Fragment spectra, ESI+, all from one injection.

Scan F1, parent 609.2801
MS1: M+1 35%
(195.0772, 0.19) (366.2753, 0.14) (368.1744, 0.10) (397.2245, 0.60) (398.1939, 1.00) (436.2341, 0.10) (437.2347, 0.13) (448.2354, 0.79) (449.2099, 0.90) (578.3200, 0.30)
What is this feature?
[M+H]+ of C33H40N2O9; best candidate, uncertain: Reserpine, COC(=O)C1C2CC3c4[nH]c5cc(OC)ccc5c4CCN3CC2CC(OC(=O)c2cc(OC)c(OC)c(OC)c2)C1OC. A better scan would help confirm this. Confidence 0.58. Observed at 28.3 min. CE 35.
Possible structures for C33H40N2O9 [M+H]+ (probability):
  Reserpine, COC(=O)C1C2CC3c4[nH]c5cc(OC)ccc5c4CCN3CC2CC(OC(=O)c2cc(OC)c(OC)c(OC)c2)C1OC (0.58)
  Methoserpidine, COC(=O)C1C2CC3c4[nH]c5ccc(OC)cc5c4CCN3CC2CC(OC(=O)c2cc(OC)c(OC)c(OC)c2)C1OC (0.05)
  something else (0.37)
Peak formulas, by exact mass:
  m/z 195.0772 C9H11N2O3+
  m/z 436.2341 C23H34NO7+ loss of C10H7NO2
  m/z 448.2354 C24H34NO7+ loss of C9H7NO2

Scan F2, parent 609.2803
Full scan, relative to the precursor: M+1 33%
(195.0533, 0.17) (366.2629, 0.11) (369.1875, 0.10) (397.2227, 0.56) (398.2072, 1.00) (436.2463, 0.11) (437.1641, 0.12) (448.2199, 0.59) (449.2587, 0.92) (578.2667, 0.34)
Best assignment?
[M+H]+ of C33H40N2O9; best candidate, uncertain: Reserpine, COC(=O)C1C2CC3c4[nH]c5cc(OC)ccc5c4CCN3CC2CC(OC(=O)c2cc(OC)c(OC)c(OC)c2)C1OC. A better scan would help confirm this. Confidence 0.52. Observed at 28.6 min. CE 35.
Possible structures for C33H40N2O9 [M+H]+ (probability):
  Reserpine, COC(=O)C1C2CC3c4[nH]c5cc(OC)ccc5c4CCN3CC2CC(OC(=O)c2cc(OC)c(OC)c(OC)c2)C1OC (0.52)
  Methoserpidine, COC(=O)C1C2CC3c4[nH]c5ccc(OC)cc5c4CCN3CC2CC(OC(=O)c2cc(OC)c(OC)c(OC)c2)C1OC (0.04)
  something else (0.44)
Peak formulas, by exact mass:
  m/z 397.2227 C21H33O7+
  m/z 436.2463 C27H34NO4+ loss of C6H7NO5
  m/z 449.2587 C31H33N2O+ loss of C2H8O8

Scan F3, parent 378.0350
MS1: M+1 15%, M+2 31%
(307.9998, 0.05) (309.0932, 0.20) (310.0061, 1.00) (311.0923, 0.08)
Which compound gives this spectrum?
Reads as inorganic or metal-containing ion. A better scan would help confirm this. Confidence 0.78. Observed at 28.4 min. CE 35.

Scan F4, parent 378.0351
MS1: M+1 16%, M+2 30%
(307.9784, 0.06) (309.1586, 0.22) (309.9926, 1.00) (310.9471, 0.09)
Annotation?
Reads as inorganic or metal-containing ion. A better scan would help confirm this. Confidence 0.78. Observed at 28.5 min. CE 35.

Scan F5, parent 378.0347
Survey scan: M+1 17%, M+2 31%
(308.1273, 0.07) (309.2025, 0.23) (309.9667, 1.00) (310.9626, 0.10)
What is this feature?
Reads as inorganic or metal-containing ion. Confidence 0.80. Observed at 28.4 min. CE 35.

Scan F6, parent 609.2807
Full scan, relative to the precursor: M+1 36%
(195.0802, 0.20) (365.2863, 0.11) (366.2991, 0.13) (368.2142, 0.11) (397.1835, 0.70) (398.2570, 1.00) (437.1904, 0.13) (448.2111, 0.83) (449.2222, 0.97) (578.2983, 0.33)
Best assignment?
[M+H]+ of C33H40N2O9; best candidate, uncertain: Reserpine, COC(=O)C1C2CC3c4[nH]c5cc(OC)ccc5c4CCN3CC2CC(OC(=O)c2cc(OC)c(OC)c(OC)c2)C1OC. A better scan would help confirm this. Confidence 0.58. Observed at 28.5 min. CE 35.
Possible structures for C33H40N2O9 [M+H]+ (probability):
  Reserpine, COC(=O)C1C2CC3c4[nH]c5cc(OC)ccc5c4CCN3CC2CC(OC(=O)c2cc(OC)c(OC)c(OC)c2)C1OC (0.58)
  Methoserpidine, COC(=O)C1C2CC3c4[nH]c5ccc(OC)cc5c4CCN3CC2CC(OC(=O)c2cc(OC)c(OC)c(OC)c2)C1OC (0.10)
  something else (0.32)
Peak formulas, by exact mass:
  m/z 195.0802 C14H11O+
  m/z 365.2863 C26H37O+
  m/z 437.1904 C21H29N2O8+ loss of C12H12O
  m/z 448.2111 C27H30NO5+ loss of C6H11NO4
  m/z 449.2222 C30H29N2O2+ loss of C3H12O7

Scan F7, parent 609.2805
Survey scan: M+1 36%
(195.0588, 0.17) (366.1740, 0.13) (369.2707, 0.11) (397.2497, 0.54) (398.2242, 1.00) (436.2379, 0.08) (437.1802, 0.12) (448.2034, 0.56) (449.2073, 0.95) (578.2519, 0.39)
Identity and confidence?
[M+H]+ of C33H40N2O9; best candidate, uncertain: Reserpine, COC(=O)C1C2CC3c4[nH]c5cc(OC)ccc5c4CCN3CC2CC(OC(=O)c2cc(OC)c(OC)c(OC)c2)C1OC. A better scan would help confirm this. Confidence 0.58. Observed at 28.2 min. CE 35.
Possible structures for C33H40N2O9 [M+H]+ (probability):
  Reserpine, COC(=O)C1C2CC3c4[nH]c5cc(OC)ccc5c4CCN3CC2CC(OC(=O)c2cc(OC)c(OC)c(OC)c2)C1OC (0.58)
  Methoserpidine, COC(=O)C1C2CC3c4[nH]c5ccc(OC)cc5c4CCN3CC2CC(OC(=O)c2cc(OC)c(OC)c(OC)c2)C1OC (0.04)
  something else (0.38)
Peak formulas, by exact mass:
  m/z 366.1740 C15H28NO9+
  m/z 437.1802 C22H29O9+ loss of C11H12N2

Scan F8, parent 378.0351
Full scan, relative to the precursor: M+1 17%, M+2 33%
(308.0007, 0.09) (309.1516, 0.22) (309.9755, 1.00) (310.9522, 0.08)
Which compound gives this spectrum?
Reads as inorganic or metal-containing ion. A better scan would help confirm this. Confidence 0.78. Observed at 28.2 min. CE 35.

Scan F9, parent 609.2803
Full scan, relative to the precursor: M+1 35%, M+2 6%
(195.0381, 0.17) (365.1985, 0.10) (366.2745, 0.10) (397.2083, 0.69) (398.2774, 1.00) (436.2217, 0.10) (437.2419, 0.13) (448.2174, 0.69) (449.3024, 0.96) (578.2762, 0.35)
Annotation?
Best ion formula, uncertain: C33H41N2O9+. A better scan would help confirm this. Confidence 0.78. Observed at 28.6 min. CE 35.
Peak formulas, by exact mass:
  m/z 437.2419 C26H33N2O4+ loss of C7H8O5
  m/z 449.3024 C30H41O3+ loss of C3N2O6

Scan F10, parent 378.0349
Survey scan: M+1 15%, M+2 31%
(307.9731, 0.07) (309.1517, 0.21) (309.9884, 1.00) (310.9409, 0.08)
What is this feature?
Reads as inorganic or metal-containing ion. A better scan would help confirm this. Confidence 0.78. Observed at 28.6 min. CE 35.

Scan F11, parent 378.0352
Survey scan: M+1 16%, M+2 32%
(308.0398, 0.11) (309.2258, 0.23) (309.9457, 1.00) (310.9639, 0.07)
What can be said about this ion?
Reads as inorganic or metal-containing ion. A better scan would help confirm this. Confidence 0.78. Observed at 28.5 min. CE 35.

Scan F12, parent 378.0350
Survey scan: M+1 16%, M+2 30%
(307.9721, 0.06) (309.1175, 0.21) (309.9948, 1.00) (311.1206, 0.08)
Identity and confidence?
Reads as inorganic or metal-containing ion. A better scan would help confirm this. Confidence 0.78. Observed at 28.2 min. CE 35.

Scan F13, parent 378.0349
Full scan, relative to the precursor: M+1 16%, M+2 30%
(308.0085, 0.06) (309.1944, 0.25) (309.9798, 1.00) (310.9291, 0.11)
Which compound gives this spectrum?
Reads as inorganic or metal-containing ion. Confidence 0.80. Observed at 28.5 min. CE 35.

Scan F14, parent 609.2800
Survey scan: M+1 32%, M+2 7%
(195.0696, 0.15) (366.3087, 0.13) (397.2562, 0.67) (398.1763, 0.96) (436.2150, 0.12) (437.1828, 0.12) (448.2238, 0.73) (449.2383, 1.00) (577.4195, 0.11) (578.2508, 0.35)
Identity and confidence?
[M+H]+ of C33H40N2O9; best candidate, uncertain: Reserpine, COC(=O)C1C2CC3c4[nH]c5cc(OC)ccc5c4CCN3CC2CC(OC(=O)c2cc(OC)c(OC)c(OC)c2)C1OC. A better scan would help confirm this. Confidence 0.58. Observed at 28.4 min. CE 35.
Possible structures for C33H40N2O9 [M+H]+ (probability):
  Reserpine, COC(=O)C1C2CC3c4[nH]c5cc(OC)ccc5c4CCN3CC2CC(OC(=O)c2cc(OC)c(OC)c(OC)c2)C1OC (0.58)
  Methoserpidine, COC(=O)C1C2CC3c4[nH]c5ccc(OC)cc5c4CCN3CC2CC(OC(=O)c2cc(OC)c(OC)c(OC)c2)C1OC (0.10)
  something else (0.32)
Peak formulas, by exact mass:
  m/z 398.1763 C26H24NO3+
  m/z 436.2150 C26H30NO5+ loss of C7H11NO4
  m/z 437.1828 C22H29O9+ loss of C11H12N2

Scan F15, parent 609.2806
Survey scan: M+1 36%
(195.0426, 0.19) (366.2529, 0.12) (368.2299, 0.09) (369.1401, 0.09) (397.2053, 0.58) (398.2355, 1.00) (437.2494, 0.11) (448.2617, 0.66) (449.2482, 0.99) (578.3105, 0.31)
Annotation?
[M+H]+ of C33H40N2O9; best candidate, uncertain: Reserpine, COC(=O)C1C2CC3c4[nH]c5cc(OC)ccc5c4CCN3CC2CC(OC(=O)c2cc(OC)c(OC)c(OC)c2)C1OC. A better scan would help confirm this. Confidence 0.52. Observed at 28.3 min. CE 35.
Possible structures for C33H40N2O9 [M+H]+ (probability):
  Reserpine, COC(=O)C1C2CC3c4[nH]c5cc(OC)ccc5c4CCN3CC2CC(OC(=O)c2cc(OC)c(OC)c(OC)c2)C1OC (0.52)
  Methoserpidine, COC(=O)C1C2CC3c4[nH]c5ccc(OC)cc5c4CCN3CC2CC(OC(=O)c2cc(OC)c(OC)c(OC)c2)C1OC (0.04)
  something else (0.44)
Peak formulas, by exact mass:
  m/z 195.0426 C13H7O2+
  m/z 448.2617 C32H34NO+ loss of CH7NO8

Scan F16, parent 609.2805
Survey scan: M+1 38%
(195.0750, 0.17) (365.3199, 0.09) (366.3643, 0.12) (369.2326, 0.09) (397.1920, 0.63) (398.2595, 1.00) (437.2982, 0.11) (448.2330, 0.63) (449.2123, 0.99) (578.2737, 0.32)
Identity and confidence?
[M+H]+ of C33H40N2O9; best candidate, uncertain: Reserpine, COC(=O)C1C2CC3c4[nH]c5cc(OC)ccc5c4CCN3CC2CC(OC(=O)c2cc(OC)c(OC)c(OC)c2)C1OC. A better scan would help confirm this. Confidence 0.58. Observed at 28.5 min. CE 35.
Possible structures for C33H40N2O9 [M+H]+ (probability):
  Reserpine, COC(=O)C1C2CC3c4[nH]c5cc(OC)ccc5c4CCN3CC2CC(OC(=O)c2cc(OC)c(OC)c(OC)c2)C1OC (0.58)
  Methoserpidine, COC(=O)C1C2CC3c4[nH]c5ccc(OC)cc5c4CCN3CC2CC(OC(=O)c2cc(OC)c(OC)c(OC)c2)C1OC (0.10)
  something else (0.32)
Peak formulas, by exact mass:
  m/z 195.0750 C9H11N2O3+
  m/z 369.2326 C26H29N2+
  m/z 448.2330 C24H34NO7+ loss of C9H7NO2
  m/z 449.2123 C31H29O3+ loss of C2H12N2O6

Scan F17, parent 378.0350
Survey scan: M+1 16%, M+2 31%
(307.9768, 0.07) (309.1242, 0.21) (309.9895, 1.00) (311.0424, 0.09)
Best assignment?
Reads as inorganic or metal-containing ion. A better scan would help confirm this. Confidence 0.78. Observed at 28.3 min. CE 35.

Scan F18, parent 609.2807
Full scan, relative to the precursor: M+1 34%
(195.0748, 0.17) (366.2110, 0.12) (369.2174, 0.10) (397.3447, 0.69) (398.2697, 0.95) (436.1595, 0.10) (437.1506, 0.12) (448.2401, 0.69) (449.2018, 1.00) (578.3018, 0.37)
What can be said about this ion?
[M+H]+ of C33H40N2O9; best candidate, uncertain: Reserpine, COC(=O)C1C2CC3c4[nH]c5cc(OC)ccc5c4CCN3CC2CC(OC(=O)c2cc(OC)c(OC)c(OC)c2)C1OC. A better scan would help confirm this. Confidence 0.58. Observed at 28.5 min. CE 35.
Possible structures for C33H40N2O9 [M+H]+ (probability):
  Reserpine, COC(=O)C1C2CC3c4[nH]c5cc(OC)ccc5c4CCN3CC2CC(OC(=O)c2cc(OC)c(OC)c(OC)c2)C1OC (0.58)
  Methoserpidine, COC(=O)C1C2CC3c4[nH]c5ccc(OC)cc5c4CCN3CC2CC(OC(=O)c2cc(OC)c(OC)c(OC)c2)C1OC (0.10)
  something else (0.32)
Peak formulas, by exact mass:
  m/z 195.0748 C9H11N2O3+
  m/z 366.2110 C16H32NO8+
  m/z 369.2174 C22H29N2O3+
  m/z 398.2697 C25H36NO3+
  m/z 436.1595 C21H26NO9+ loss of C12H15N

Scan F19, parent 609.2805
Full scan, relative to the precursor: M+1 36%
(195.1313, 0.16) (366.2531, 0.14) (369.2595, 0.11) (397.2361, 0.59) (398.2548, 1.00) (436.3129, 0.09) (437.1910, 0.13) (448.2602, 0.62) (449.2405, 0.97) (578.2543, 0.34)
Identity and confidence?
Best ion formula, uncertain: C33H41N2O9+. A better scan would help confirm this. Confidence 0.76. Observed at 28.2 min. CE 35.
Peak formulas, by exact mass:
  m/z 437.1910 C21H29N2O8+ loss of C12H12O

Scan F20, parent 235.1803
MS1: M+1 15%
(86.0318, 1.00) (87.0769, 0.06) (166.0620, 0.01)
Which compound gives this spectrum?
Best ion formula, uncertain: C14H23N2O+. Some main peaks are unassigned, so the spectrum may be mixed. Observed at 28.6 min. CE 35.

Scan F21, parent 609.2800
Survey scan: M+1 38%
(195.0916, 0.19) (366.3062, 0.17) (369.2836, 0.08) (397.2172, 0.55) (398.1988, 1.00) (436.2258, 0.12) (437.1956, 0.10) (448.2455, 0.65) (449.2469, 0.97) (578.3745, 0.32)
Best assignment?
Best ion formula, uncertain: C33H41N2O9+. Confidence 0.52. Observed at 28.7 min. CE 35.
Possible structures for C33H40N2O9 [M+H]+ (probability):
  Reserpine, COC(=O)C1C2CC3c4[nH]c5cc(OC)ccc5c4CCN3CC2CC(OC(=O)c2cc(OC)c(OC)c(OC)c2)C1OC (0.30)
  Methoserpidine, COC(=O)C1C2CC3c4[nH]c5ccc(OC)cc5c4CCN3CC2CC(OC(=O)c2cc(OC)c(OC)c(OC)c2)C1OC (0.10)
  something else (0.60)
Peak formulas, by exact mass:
  m/z 195.0916 C13H11N2+
  m/z 436.2258 C30H30NO2+ loss of C3H11NO7

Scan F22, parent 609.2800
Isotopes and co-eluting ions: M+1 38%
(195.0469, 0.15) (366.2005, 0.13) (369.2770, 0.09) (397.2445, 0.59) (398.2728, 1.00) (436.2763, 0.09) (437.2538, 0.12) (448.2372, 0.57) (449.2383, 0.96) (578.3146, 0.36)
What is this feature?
[M+H]+ of C33H40N2O9; best candidate, uncertain: Reserpine, COC(=O)C1C2CC3c4[nH]c5cc(OC)ccc5c4CCN3CC2CC(OC(=O)c2cc(OC)c(OC)c(OC)c2)C1OC. A better scan would help confirm this. Confidence 0.58. Observed at 28.4 min. CE 35.
Possible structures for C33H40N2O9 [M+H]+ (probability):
  Reserpine, COC(=O)C1C2CC3c4[nH]c5cc(OC)ccc5c4CCN3CC2CC(OC(=O)c2cc(OC)c(OC)c(OC)c2)C1OC (0.58)
  Methoserpidine, COC(=O)C1C2CC3c4[nH]c5ccc(OC)cc5c4CCN3CC2CC(OC(=O)c2cc(OC)c(OC)c(OC)c2)C1OC (0.10)
  something else (0.32)

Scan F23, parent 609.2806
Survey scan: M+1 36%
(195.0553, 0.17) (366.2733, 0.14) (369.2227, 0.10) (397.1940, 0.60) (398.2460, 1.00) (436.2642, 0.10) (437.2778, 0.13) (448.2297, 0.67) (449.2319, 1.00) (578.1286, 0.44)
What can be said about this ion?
[M+H]+ of C33H40N2O9; best candidate, uncertain: Reserpine, COC(=O)C1C2CC3c4[nH]c5cc(OC)ccc5c4CCN3CC2CC(OC(=O)c2cc(OC)c(OC)c(OC)c2)C1OC. A better scan would help confirm this. Confidence 0.52. Observed at 28.4 min. CE 35.
Possible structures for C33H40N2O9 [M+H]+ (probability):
  Reserpine, COC(=O)C1C2CC3c4[nH]c5cc(OC)ccc5c4CCN3CC2CC(OC(=O)c2cc(OC)c(OC)c(OC)c2)C1OC (0.52)
  Methoserpidine, COC(=O)C1C2CC3c4[nH]c5ccc(OC)cc5c4CCN3CC2CC(OC(=O)c2cc(OC)c(OC)c(OC)c2)C1OC (0.04)
  something else (0.44)
Peak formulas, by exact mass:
  m/z 195.0553 C12H7N2O+
  m/z 398.2460 C28H32NO+
  m/z 436.2642 C31H34NO+ loss of C2H7NO8
  m/z 437.2778 C27H37N2O3+ loss of C6H4O6

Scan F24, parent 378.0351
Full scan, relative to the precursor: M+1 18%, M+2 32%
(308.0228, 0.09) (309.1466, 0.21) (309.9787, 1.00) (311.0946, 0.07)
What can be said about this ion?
Reads as inorganic or metal-containing ion. A better scan would help confirm this. Confidence 0.78. Observed at 28.4 min. CE 35.

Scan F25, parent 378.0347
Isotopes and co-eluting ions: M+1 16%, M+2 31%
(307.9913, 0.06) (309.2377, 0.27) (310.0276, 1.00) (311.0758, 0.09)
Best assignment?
Reads as inorganic or metal-containing ion. A better scan would help confirm this. Confidence 0.78. Observed at 28.6 min. CE 35.

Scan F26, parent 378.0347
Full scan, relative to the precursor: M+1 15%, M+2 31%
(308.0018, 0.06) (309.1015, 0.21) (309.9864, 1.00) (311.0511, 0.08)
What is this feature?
Reads as inorganic or metal-containing ion. A better scan would help confirm this. Confidence 0.78. Observed at 28.4 min. CE 35.

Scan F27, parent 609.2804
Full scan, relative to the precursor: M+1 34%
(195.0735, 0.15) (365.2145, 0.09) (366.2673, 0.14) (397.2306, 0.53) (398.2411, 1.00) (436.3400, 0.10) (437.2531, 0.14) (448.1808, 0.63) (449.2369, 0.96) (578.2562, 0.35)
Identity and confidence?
[M+H]+ of C33H40N2O9; best candidate, uncertain: Reserpine, COC(=O)C1C2CC3c4[nH]c5cc(OC)ccc5c4CCN3CC2CC(OC(=O)c2cc(OC)c(OC)c(OC)c2)C1OC. A better scan would help confirm this. Confidence 0.52. Observed at 28.3 min. CE 35.
Possible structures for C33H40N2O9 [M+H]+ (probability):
  Reserpine, COC(=O)C1C2CC3c4[nH]c5cc(OC)ccc5c4CCN3CC2CC(OC(=O)c2cc(OC)c(OC)c(OC)c2)C1OC (0.52)
  Methoserpidine, COC(=O)C1C2CC3c4[nH]c5ccc(OC)cc5c4CCN3CC2CC(OC(=O)c2cc(OC)c(OC)c(OC)c2)C1OC (0.04)
  something else (0.44)

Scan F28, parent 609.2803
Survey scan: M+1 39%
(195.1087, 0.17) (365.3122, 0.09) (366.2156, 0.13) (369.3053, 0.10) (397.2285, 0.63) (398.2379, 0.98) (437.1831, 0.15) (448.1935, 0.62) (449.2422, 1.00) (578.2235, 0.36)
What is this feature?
[M+H]+ of C33H40N2O9; best candidate, uncertain: Reserpine, COC(=O)C1C2CC3c4[nH]c5cc(OC)ccc5c4CCN3CC2CC(OC(=O)c2cc(OC)c(OC)c(OC)c2)C1OC. A better scan would help confirm this. Confidence 0.58. Observed at 28.6 min. CE 35.
Possible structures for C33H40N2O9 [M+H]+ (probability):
  Reserpine, COC(=O)C1C2CC3c4[nH]c5cc(OC)ccc5c4CCN3CC2CC(OC(=O)c2cc(OC)c(OC)c(OC)c2)C1OC (0.58)
  Methoserpidine, COC(=O)C1C2CC3c4[nH]c5ccc(OC)cc5c4CCN3CC2CC(OC(=O)c2cc(OC)c(OC)c(OC)c2)C1OC (0.10)
  something else (0.32)
Peak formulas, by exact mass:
  m/z 397.2285 C27H29N2O+
  m/z 449.2422 C27H33N2O4+ loss of C6H8O5

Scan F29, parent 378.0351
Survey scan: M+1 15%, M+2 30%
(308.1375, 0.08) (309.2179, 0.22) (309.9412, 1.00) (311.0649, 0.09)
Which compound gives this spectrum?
Reads as inorganic or metal-containing ion. A better scan would help confirm this. Confidence 0.78. Observed at 28.3 min. CE 35.

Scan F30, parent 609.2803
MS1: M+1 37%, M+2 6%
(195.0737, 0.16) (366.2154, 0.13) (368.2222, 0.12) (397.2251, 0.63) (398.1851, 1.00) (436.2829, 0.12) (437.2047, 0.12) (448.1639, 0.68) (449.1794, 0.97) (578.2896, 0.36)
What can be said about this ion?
[M+H]+ of C33H40N2O9; best candidate, uncertain: Reserpine, COC(=O)C1C2CC3c4[nH]c5cc(OC)ccc5c4CCN3CC2CC(OC(=O)c2cc(OC)c(OC)c(OC)c2)C1OC. A better scan would help confirm this. Confidence 0.52. Observed at 28.2 min. CE 35.
Possible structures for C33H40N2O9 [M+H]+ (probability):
  Reserpine, COC(=O)C1C2CC3c4[nH]c5cc(OC)ccc5c4CCN3CC2CC(OC(=O)c2cc(OC)c(OC)c(OC)c2)C1OC (0.52)
  Methoserpidine, COC(=O)C1C2CC3c4[nH]c5ccc(OC)cc5c4CCN3CC2CC(OC(=O)c2cc(OC)c(OC)c(OC)c2)C1OC (0.04)
  something else (0.44)
Peak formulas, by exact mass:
  m/z 368.2222 C23H30NO3+
  m/z 436.2829 C28H38NO3+ loss of C5H3NO6
  m/z 437.2047 C25H29N2O5+ loss of C8H12O4
  m/z 449.1794 C23H29O9+ loss of C10H12N2

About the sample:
Listed for the study as a whole: Jatropha curcas, blank sample
Acquired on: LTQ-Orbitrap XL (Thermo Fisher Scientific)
Sample metadata: dev stage: stage 3; tissue: fruit; isolate: KDRI2022_SE15_JC0003; organism: Jatropha curcas
Data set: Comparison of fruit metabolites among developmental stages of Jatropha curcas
